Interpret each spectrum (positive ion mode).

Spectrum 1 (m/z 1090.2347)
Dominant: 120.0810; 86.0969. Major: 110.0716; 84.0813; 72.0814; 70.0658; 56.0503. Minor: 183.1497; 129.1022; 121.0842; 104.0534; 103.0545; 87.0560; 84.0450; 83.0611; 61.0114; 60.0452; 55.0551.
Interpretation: No annotation. RT = 5.7 min

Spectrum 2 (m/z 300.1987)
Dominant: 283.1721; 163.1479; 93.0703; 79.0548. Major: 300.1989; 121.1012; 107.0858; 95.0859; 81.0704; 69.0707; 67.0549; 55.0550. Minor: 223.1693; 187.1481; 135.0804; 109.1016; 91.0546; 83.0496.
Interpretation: Composition C16H30NO2S+; not identified further. RT = 6.5 min.
Peaks:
  55.0550 = C4H7+
  67.0549 = C5H7+
  69.0707 = C5H9+
  79.0548 = C6H7+
  81.0704 = C6H9+
  83.0496 = C5H7O+
  91.0546 = C7H7+
  93.0703 = C7H9+
  95.0859 = C7H11+
  107.0858 = C8H11+
  109.1016 = C8H13+
  121.1012 = C9H13+
  135.0804 = C9H11O+
  163.1479 = C12H19+
  187.1481 = C14H19+
  223.1693 = C14H23O2+ (loss of C2H7NS)
  300.1989 = C16H30NO2S+ (precursor)

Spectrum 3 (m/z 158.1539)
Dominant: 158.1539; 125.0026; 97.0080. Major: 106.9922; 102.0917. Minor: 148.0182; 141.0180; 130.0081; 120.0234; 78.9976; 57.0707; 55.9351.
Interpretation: Likely formula C9H19NO ([M+H]+, ion C9H20NO+). Much of the strong signal is not assigned to this ion. RT = 7.5 min

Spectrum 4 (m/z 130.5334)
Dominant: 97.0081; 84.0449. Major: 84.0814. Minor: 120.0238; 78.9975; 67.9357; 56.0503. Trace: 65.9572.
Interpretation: Unassigned. RT = 8.4 min

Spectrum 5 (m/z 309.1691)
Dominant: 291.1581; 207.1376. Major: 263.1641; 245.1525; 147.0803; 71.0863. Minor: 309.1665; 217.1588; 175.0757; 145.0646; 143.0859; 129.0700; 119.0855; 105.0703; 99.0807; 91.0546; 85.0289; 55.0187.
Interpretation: Composition C17H25O5+; not identified further. RT = 8.5 min.
Peaks:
  55.0187 = C3H3O+
  71.0863 = C5H11+
  85.0289 = C4H5O2+
  91.0546 = C7H7+
  99.0807 = C6H11O+
  105.0703 = C8H9+
  119.0855 = C9H11+
  129.0700 = C10H9+
  143.0859 = C11H11+
  145.0646 = C10H9O+
  147.0803 = C10H11O+
  175.0757 = C11H11O2+
  217.1588 = C15H21O+ (loss of C2H4O4)
  263.1641 = C16H23O3+ (loss of CH2O2)

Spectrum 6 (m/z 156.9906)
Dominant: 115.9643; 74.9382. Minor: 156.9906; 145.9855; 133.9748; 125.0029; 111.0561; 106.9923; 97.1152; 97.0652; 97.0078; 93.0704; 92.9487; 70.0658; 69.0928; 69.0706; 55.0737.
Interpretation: Likely inorganic or metal-containing ion. RT = 9.6 min

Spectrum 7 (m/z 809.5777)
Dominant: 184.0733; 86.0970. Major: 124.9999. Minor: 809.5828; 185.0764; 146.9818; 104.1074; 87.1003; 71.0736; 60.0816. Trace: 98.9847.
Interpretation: Unknown. RT = 9.6 min

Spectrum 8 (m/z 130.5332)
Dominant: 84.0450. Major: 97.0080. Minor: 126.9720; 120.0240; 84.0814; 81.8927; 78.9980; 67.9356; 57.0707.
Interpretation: Not annotated. RT = 9.9 min

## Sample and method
Organism: Mus musculus
Acquired on: Q Exactive
Preparation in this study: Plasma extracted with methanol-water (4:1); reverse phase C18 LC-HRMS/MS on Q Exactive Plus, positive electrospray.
Material: blood plasma
Health: healthy
Method: C18 positive, Q Exactive Plus
Extract: methanol-water (4:1)
Treatment: antibiotics
Strain: C57Bl/6j
Data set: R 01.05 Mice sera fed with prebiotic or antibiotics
